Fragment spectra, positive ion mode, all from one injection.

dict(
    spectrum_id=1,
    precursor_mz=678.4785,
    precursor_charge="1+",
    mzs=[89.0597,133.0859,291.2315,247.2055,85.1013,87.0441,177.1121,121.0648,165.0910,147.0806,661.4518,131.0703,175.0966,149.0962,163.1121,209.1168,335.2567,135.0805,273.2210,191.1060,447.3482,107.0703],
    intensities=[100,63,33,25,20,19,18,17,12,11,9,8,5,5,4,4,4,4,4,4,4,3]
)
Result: Tentatively CCCCCCCCCc1ccc(OCCOCCOCCOCCOCCOCCOCCOCCOCCOCCO)cc1 or a related isomer (C35H64O11, [M+NH4]+). (p = 0.52). Eluted at 5.6 min.
Ranked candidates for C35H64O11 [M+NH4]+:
  CCCCCCCCCc1ccc(OCCOCCOCCOCCOCCOCCOCCOCCOCCOCCO)cc1 0.18
  CCCCCCC(C)(C)c1ccc(OCCOCCOCCOCCOCCOCCOCCOCCOCCOCCO)cc1 0.14
  CC(C)CC(C)CC(C)c1ccc(OCCOCCOCCOCCOCCOCCOCCOCCOCCOCCO)cc1 0.06
  none of these 0.62
Fragment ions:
  661.4518 = C35H65O11+ (loss of NH3)
  335.2567 = C21H35O3+
  291.2315 = C19H31O2+
  247.2055 = C17H27O+
  209.1168 = C12H17O3+
  177.1121 = C8H17O4+
  175.0966 = C8H15O4+
  165.0910 = C10H13O2+
  163.1121 = C11H15O+
  149.0962 = C10H13O+
  147.0806 = C10H11O+
  133.0859 = C6H13O3+
  131.0703 = C6H11O3+
  121.0648 = C8H9O+
  89.0597 = C4H9O2+
  87.0441 = C4H7O2+
  85.1013 = C6H13+

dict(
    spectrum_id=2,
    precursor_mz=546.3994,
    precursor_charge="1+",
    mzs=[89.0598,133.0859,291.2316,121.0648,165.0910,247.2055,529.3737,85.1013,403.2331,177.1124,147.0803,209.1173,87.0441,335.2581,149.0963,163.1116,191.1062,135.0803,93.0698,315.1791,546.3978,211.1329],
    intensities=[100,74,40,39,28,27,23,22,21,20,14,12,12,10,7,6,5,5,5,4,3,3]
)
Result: Tentatively CCCCCCCCCc1ccc(OCCOCCOCCOCCOCCOCCOCCO)cc1 or a related isomer (C29H52O8, [M+NH4]+). (p = 0.52). Eluted at 5.6 min.
Ranked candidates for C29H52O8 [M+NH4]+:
  CCCCCCCCCc1ccc(OCCOCCOCCOCCOCCOCCOCCO)cc1 0.22
  CCCCCCC(C)(C)c1ccc(OCCOCCOCCOCCOCCOCCOCCO)cc1 0.18
  none of these 0.60
Fragment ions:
  546.3978 = C29H56NO8+ precursor
  529.3737 = C29H53O8+ (loss of NH3)
  403.2331 = C20H35O8+
  291.2316 = C19H31O2+
  247.2055 = C17H27O+
  209.1173 = C12H17O3+
  191.1062 = C12H15O2+
  165.0910 = C10H13O2+
  163.1116 = C11H15O+
  149.0963 = C10H13O+
  147.0803 = C10H11O+
  135.0803 = C9H11O+
  121.0648 = C8H9O+
  93.0698 = C7H9+
  87.0441 = C4H7O2+
  85.1013 = C6H13+

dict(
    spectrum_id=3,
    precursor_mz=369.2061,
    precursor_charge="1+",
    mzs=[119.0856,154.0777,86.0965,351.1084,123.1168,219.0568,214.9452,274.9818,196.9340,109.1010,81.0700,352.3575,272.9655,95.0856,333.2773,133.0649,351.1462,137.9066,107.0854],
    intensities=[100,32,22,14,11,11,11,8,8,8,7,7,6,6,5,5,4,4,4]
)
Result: Small ions: 123.1168 C9H15+, 119.0856 C9H11+, 109.1010 C8H13+, 95.0856 C7H11+, 86.0965 C5H12N+, 81.0700 C6H9+. Ranked ion formulas (unconfirmed): C24H25N4+ (54% of fragment height). Eluted at 5.7 min.

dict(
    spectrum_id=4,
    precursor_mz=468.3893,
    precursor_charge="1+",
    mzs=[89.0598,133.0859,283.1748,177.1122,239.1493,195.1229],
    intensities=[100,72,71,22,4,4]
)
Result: Ion C24H54NO7+, likely [M+NH4]+ of C24H50O7; structure open. (p = 0.84). Eluted at 5.7 min.
Ranked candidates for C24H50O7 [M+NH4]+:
  Hexaethylene glycol monododecyl ether, CCCCCCCCCCCCOCCOCCOCCOCCOCCOCCO 0.38
  CCCCCCCCCCC(C)OCCOCCOCCOCCOCCOCCO (in silico) 0.05
  none of these 0.57
Fragment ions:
  283.1748 = C12H27O7+
  239.1493 = C10H23O6+
  195.1229 = C8H19O5+

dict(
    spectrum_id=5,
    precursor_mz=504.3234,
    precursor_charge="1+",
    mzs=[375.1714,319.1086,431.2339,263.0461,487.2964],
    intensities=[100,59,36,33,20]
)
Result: [M+NH4]+ of C29H43O4P; best candidate, uncertain: CC(C)(C)c1cc2c(c(C(C)(C)C)c1)OP(=O)(O)Oc1c(cc(C(C)(C)C)cc1C(C)(C)C)C2. (p = 0.63). Eluted at 5.7 min.
Ranked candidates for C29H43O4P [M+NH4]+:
  CC(C)(C)c1cc2c(c(C(C)(C)C)c1)OP(=O)(O)Oc1c(cc(C(C)(C)C)cc1C(C)(C)C)C2 0.63
  none of these 0.37
Fragment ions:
  487.2964 = C29H44O4P+ (loss of NH3)
  431.2339 = C25H36O4P+ (loss of C4H11N)
  375.1714 = C21H28O4P+
  319.1086 = C17H20O4P+
  263.0461 = C13H12O4P+

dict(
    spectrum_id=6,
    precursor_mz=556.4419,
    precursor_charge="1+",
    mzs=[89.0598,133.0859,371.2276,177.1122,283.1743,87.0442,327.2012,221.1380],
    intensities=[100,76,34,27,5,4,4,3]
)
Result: Likely Octaethylene glycol monododecyl ether, CCCCCCCCCCCCOCCOCCOCCOCCOCCOCCOCCOCCO or a close isomer (C28H58O9, [M+NH4]+). (p = 0.75). Eluted at 5.7 min.
Ranked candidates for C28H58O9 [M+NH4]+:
  Octaethylene glycol monododecyl ether, CCCCCCCCCCCCOCCOCCOCCOCCOCCOCCOCCOCCO 0.75
  none of these 0.25
Fragment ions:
  371.2276 = C16H35O9+
  283.1743 = C12H27O7+
  177.1122 = C8H17O4+
  133.0859 = C6H13O3+
  89.0598 = C4H9O2+
  87.0442 = C4H7O2+

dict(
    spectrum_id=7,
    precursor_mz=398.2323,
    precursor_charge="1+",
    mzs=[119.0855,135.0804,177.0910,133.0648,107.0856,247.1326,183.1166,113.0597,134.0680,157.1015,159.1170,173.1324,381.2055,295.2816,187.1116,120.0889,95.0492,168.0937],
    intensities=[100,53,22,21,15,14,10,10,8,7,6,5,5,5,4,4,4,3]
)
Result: Ion C24H32NO4+, likely [M+NH4]+ of C24H28O4; structure open. (p = 0.86). Eluted at 5.7 min.
Fragment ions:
  381.2055 = C24H29O4+ (loss of NH3)
  247.1326 = C15H19O3+
  187.1116 = C13H15O+
  183.1166 = C14H15+
  177.0910 = C11H13O2+
  173.1324 = C13H17+
  159.1170 = C12H15+
  157.1015 = C12H13+
  135.0804 = C9H11O+
  133.0648 = C9H9O+
  119.0855 = C9H11+
  113.0597 = C6H9O2+
  107.0856 = C8H11+
  95.0492 = C6H7O+

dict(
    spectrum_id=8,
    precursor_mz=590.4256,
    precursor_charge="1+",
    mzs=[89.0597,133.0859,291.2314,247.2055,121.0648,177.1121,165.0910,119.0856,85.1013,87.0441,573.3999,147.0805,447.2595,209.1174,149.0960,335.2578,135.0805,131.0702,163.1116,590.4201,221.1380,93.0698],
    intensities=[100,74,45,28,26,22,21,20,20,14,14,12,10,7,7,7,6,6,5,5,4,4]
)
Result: Tentatively CCCCCCCCCc1ccc(OCCOCCOCCOCCOCCOCCOCCOCCO)cc1 or a related isomer (C31H56O9, [M+NH4]+). (p = 0.52). Eluted at 5.6 min.
Ranked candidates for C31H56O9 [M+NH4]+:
  CCCCCCCCCc1ccc(OCCOCCOCCOCCOCCOCCOCCOCCO)cc1 0.30
  CCCCCCC(C)(C)c1ccc(OCCOCCOCCOCCOCCOCCOCCOCCO)cc1 0.20
  none of these 0.50
Fragment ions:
  590.4201 = C31H60NO9+ precursor
  573.3999 = C31H57O9+ (loss of NH3)
  447.2595 = C22H39O9+
  291.2314 = C19H31O2+
  247.2055 = C17H27O+
  209.1174 = C12H17O3+
  165.0910 = C10H13O2+
  163.1116 = C11H15O+
  149.0960 = C10H13O+
  147.0805 = C10H11O+
  135.0805 = C9H11O+
  131.0702 = C6H11O3+
  121.0648 = C8H9O+
  119.0856 = C9H11+
  87.0441 = C4H7O2+
  85.1013 = C6H13+

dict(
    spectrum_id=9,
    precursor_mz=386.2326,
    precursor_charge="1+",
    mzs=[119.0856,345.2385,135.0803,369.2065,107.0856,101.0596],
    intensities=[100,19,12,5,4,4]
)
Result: Ion C23H32NO4+, likely [M+NH4]+ of C23H28O4; structure open. (p = 0.76). Eluted at 5.7 min.
Ranked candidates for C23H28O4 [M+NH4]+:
  Cc1cc(C)cc(C2OCC3(CO2)COC(c2cc(C)cc(C)c2)OC3)c1 0.13
  Cc1ccc(C2OCC3(CO2)COC(c2ccc(C)cc2C)OC3)c(C)c1 0.08
  Cc1ccc(C)c(C2OCC3(CO2)COC(c2cc(C)ccc2C)OC3)c1 0.07
  Cc1ccc(C2OCC3(CO2)COC(c2ccc(C)c(C)c2)OC3)cc1C (in silico) 0.06
  CCc1ccc(C2OCC3(CO2)COC(c2ccc(CC)cc2)OC3)cc1 (in silico) 0.04
  none of these 0.62
Fragment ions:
  369.2065 = C23H29O4+ (loss of NH3)
  135.0803 = C9H11O+
  119.0856 = C9H11+
  107.0856 = C8H11+

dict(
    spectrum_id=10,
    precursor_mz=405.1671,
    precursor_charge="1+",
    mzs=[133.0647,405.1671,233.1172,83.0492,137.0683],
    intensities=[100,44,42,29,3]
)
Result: Ion C23H26NaO5+, likely [M+Na]+ of C23H26O5; structure open. Another ion of the same compound would help confirm this. (p = 0.87). Eluted at 5.6 min.
Fragment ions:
  405.1671 = C23H26NaO5+ precursor
  233.1172 = C14H17O3+
  133.0647 = C9H9O+
  83.0492 = C5H7O+

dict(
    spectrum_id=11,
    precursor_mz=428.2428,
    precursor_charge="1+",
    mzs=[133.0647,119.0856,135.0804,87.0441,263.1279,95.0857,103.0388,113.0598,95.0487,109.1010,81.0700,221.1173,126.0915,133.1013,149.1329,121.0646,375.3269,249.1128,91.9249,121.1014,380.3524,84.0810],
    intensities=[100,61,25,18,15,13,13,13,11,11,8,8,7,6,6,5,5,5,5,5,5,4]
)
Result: Best ion formula, uncertain: C25H34NO5+. (p = 0.73). Eluted at 5.6 min.
Fragment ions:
  263.1279 = C15H19O4+
  249.1128 = C14H17O4+
  221.1173 = C13H17O3+
  149.1329 = C11H17+
  135.0804 = C9H11O+
  133.1013 = C10H13+
  133.0647 = C9H9O+
  121.1014 = C9H13+
  121.0646 = C8H9O+
  119.0856 = C9H11+
  113.0598 = C6H9O2+
  109.1010 = C8H13+
  103.0388 = C4H7O3+
  95.0857 = C7H11+
  95.0487 = C6H7O+
  87.0441 = C4H7O2+
  81.0700 = C6H9+

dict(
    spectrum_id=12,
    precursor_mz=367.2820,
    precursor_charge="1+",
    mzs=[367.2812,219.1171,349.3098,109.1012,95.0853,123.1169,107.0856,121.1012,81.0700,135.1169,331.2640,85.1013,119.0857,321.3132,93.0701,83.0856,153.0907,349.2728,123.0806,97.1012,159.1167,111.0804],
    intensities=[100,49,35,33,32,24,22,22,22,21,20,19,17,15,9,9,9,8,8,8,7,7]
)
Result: Losses from the precursor: H2O to 349.2728. Small ions: 159.1167 C12H15+, 135.1169 C10H15+, 123.1169 C9H15+, 123.0806 C8H11O+, 121.1012 C9H13+, 119.0857 C9H11+, 111.0804 C7H11O+, 109.1012 C8H13+, 107.0856 C8H11+, 97.1012 C7H13+, 95.0853 C7H11+, 93.0701 C7H9+, 85.1013 C6H13+, 83.0856 C6H11+, 81.0700 C6H9+. Eluted at 5.7 min.

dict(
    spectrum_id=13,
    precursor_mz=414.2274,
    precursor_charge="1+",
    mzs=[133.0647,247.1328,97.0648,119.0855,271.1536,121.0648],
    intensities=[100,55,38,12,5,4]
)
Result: Ion C24H32NO5+, likely [M+NH4]+ of C24H28O5; structure open. (p = 0.72). Eluted at 5.6 min.
Fragment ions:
  271.1536 = C14H23O5+
  247.1328 = C15H19O3+
  133.0647 = C9H9O+
  119.0855 = C9H11+
  97.0648 = C6H9O+

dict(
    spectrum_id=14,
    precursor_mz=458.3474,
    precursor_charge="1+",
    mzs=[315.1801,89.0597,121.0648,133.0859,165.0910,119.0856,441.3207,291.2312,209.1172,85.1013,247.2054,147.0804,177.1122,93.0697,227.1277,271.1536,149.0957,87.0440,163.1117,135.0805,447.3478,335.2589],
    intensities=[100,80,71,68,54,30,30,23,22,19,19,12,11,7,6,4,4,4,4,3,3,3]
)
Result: Tentatively CCCCCCCCCc1ccc(OCCOCCOCCOCCOCCO)cc1 or a related isomer (C25H44O6, [M+NH4]+). (p = 0.51). Eluted at 5.6 min.
Ranked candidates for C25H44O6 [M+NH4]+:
  CCCCCCC(C)(C)c1ccc(OCCOCCOCCOCCOCCO)cc1 0.28
  CCCCCCCCCc1ccc(OCCOCCOCCOCCOCCO)cc1 0.14
  none of these 0.58
Fragment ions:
  441.3207 = C25H45O6+ (loss of NH3)
  315.1801 = C16H27O6+
  271.1536 = C14H23O5+
  247.2054 = C17H27O+
  227.1277 = C12H19O4+
  209.1172 = C12H17O3+
  165.0910 = C10H13O2+
  149.0957 = C10H13O+
  147.0804 = C10H11O+
  121.0648 = C8H9O+
  119.0856 = C9H11+
  93.0697 = C7H9+
  87.0440 = C4H7O2+
  85.1013 = C6H13+

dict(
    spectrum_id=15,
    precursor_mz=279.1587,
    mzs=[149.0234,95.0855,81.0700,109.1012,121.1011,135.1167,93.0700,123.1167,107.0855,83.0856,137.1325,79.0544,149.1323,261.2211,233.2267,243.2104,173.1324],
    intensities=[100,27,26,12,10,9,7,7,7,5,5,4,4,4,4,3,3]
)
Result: Tentatively Dibutyl phthalate, CCCCOC(=O)c1ccccc1C(=O)OCCCC or a related isomer (C16H22O4, [M+H]+). (p = 0.64). Eluted at 5.6 min.
Ranked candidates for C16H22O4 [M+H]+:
  Dibutyl phthalate, CCCCOC(=O)c1ccccc1C(=O)OCCCC 0.64
  Diisobutyl phthalate, CC(C)COC(=O)c1ccccc1C(=O)OCC(C)C 0.06
  none of these 0.30
Fragment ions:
  149.1323 = C11H17+
  149.0234 = C8H5O3+
  137.1325 = C10H17+
  135.1167 = C10H15+
  123.1167 = C9H15+
  121.1011 = C9H13+
  109.1012 = C8H13+
  107.0855 = C8H11+
  95.0855 = C7H11+
  93.0700 = C7H9+
  83.0856 = C6H11+
  81.0700 = C6H9+
  79.0544 = C6H7+

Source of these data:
Sample origin: Homo sapiens
Mass spectrometer: Q Exactive
Extract: methanol-water (1:1)
Material: tooth powder
Method: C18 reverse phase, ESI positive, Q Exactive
Clinical group: no disease reported
Data set: phase2 1000 teeth
Accession: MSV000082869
